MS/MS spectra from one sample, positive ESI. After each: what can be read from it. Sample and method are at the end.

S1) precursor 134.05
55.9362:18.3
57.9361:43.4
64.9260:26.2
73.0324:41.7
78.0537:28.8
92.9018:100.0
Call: Likely inorganic or metal-containing ion. A better scan would help confirm this. RT = 7.9 min

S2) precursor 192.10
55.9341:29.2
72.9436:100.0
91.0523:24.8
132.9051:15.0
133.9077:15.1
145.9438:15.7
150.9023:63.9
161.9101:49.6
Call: Likely inorganic or metal-containing ion. A better scan would help confirm this. RT = 7.9 min

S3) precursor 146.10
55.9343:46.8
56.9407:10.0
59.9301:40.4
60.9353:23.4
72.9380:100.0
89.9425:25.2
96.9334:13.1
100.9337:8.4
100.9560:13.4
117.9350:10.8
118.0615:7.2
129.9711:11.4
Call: Likely inorganic or metal-containing ion. RT = 7.9 min

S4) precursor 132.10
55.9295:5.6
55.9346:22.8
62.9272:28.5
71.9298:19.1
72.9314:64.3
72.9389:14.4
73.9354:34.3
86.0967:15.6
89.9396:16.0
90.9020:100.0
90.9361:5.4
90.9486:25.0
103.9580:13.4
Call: No confident formula. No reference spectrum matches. RT = 7.9 min

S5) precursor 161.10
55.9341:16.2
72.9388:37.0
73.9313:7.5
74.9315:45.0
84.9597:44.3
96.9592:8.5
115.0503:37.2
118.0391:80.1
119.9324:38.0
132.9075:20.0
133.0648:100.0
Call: Likely inorganic or metal-containing ion. A better scan would help confirm this. RT = 7.9 min

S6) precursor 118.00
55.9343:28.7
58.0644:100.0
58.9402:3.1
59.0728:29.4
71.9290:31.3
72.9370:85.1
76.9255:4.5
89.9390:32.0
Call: Likely inorganic or metal-containing ion. RT = 7.9 min

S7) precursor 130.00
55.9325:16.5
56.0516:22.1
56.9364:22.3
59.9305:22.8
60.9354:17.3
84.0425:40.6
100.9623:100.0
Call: Likely inorganic or metal-containing ion. RT = 7.9 min

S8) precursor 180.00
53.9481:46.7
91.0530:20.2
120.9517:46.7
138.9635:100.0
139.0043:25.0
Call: Likely inorganic or metal-containing ion. A better scan would help confirm this. RT = 7.9 min

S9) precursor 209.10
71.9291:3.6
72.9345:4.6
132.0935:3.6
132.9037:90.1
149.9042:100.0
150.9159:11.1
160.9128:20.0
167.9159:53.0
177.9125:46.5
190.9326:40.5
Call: Likely inorganic or metal-containing ion. RT = 7.9 min

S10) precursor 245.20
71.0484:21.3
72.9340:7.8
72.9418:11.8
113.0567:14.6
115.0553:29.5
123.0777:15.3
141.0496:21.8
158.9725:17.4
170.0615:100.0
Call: Likely inorganic or metal-containing ion. A better scan would help confirm this. RT = 7.9 min

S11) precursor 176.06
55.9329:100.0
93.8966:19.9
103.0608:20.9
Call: Likely inorganic or metal-containing ion. A better scan would help confirm this. RT = 7.9 min

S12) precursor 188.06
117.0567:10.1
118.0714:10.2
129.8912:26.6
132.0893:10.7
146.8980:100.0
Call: Likely inorganic or metal-containing ion. A better scan would help confirm this. RT = 7.9 min

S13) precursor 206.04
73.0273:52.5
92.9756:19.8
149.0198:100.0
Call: Likely inorganic or metal-containing ion. A better scan would help confirm this. RT = 8.0 min

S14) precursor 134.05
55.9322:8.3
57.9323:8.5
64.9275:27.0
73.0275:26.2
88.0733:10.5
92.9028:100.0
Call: Likely inorganic or metal-containing ion. A better scan would help confirm this. RT = 8.0 min

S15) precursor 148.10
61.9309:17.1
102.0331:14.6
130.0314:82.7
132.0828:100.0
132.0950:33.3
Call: Likely inorganic or metal-containing ion. A better scan would help confirm this. RT = 8.0 min

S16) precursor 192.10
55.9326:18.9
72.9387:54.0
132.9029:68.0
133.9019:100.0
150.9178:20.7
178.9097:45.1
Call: Likely inorganic or metal-containing ion. RT = 8.0 min

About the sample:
Organism: Mus musculus
Instrument: ABI Sciex 5600 TripleTOF
Treatment: none (chow diet)
Material: serum
Genotype: Ahr knockout (Ahr-/-)
Run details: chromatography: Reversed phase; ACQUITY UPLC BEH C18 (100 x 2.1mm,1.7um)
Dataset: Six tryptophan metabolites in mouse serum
